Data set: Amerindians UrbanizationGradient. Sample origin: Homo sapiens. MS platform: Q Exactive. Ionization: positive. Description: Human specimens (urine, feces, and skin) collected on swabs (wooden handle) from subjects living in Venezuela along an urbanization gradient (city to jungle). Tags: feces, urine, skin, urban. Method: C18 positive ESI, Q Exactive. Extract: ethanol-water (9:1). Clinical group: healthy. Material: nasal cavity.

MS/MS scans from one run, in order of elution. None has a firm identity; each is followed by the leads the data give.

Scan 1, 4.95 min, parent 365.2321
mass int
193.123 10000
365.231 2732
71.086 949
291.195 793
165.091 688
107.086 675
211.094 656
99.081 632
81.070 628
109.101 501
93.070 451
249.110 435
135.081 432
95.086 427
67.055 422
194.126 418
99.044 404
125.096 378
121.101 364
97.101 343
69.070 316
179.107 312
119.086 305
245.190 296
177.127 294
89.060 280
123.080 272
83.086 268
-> Ion C21H33O5+, likely [M+H]+ of C21H32O5; structure open. A better scan would help confirm this. (p = 0.82).
Candidates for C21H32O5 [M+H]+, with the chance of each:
CC(C)=CCC(O)C1(O)C(O)=C(C(=O)CC(C)C)C(=O)C1CC=C(C)C: 20%
CCC(C)C(=O)C1=C(O)C(O)(C(O)CC=C(C)C)C(CC=C(C)C)C1=O: 10%
CC(C)=CCC1=C(O)C(O)(CCC(C)C)C(=O)C(C(=O)CC(C)C)=C1O: 3%
other: 67%
Peak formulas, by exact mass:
67.055 C5H7+
71.086 C5H11+
81.070 C6H9+
93.070 C7H9+
95.086 C7H11+
99.044 C5H7O2+
99.081 C6H11O+
107.086 C8H11+
109.101 C8H13+
135.081 C9H11O+
165.091 C10H13O2+
193.123 C12H17O2+ loss of C9H16O3
291.195 C18H27O3+ loss of C3H6O2
365.231 C21H33O5+ precursor

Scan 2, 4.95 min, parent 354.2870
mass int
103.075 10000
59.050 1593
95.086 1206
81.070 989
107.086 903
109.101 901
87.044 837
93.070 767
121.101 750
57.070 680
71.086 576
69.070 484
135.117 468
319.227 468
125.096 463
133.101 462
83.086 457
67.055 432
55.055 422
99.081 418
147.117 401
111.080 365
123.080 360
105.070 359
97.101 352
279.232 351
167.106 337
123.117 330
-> Ion C17H40NO6+, likely [M+NH4]+ of C17H36O6; structure open. A better scan would help confirm this. (p = 0.77).
Candidates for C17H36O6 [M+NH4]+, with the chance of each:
CCCCOCCOCCOCOCCOCCOCCCC: 30%
other: 70%
Peak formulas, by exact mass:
55.055 C4H7+
57.070 C4H9+
59.050 C3H7O+
67.055 C5H7+
69.070 C5H9+
71.086 C5H11+
81.070 C6H9+
83.086 C6H11+
87.044 C4H7O2+
93.070 C7H9+
95.086 C7H11+
99.081 C6H11O+
103.075 C5H11O2+
107.086 C8H11+
109.101 C8H13+
133.101 C10H13+
135.117 C10H15+
147.117 C11H15+

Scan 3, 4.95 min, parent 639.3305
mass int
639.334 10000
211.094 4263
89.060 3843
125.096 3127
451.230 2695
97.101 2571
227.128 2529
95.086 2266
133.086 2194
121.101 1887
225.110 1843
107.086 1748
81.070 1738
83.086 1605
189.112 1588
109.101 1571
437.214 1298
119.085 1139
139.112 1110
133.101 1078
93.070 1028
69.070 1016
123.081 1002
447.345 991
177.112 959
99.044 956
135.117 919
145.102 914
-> Low-mass fragments fit 145.102 C11H13+, 139.112 C9H15O+, 135.117 C10H15+, 133.101 C10H13+, 133.086 C6H13O3+, 119.085 C9H11+, 109.101 C8H13+, 107.086 C8H11+, 99.044 C5H7O2+, 97.101 C7H13+, 95.086 C7H11+, 93.070 C7H9+, 89.060 C4H9O2+, 83.086 C6H11+, 81.070 C6H9+, 69.070 C5H9+.
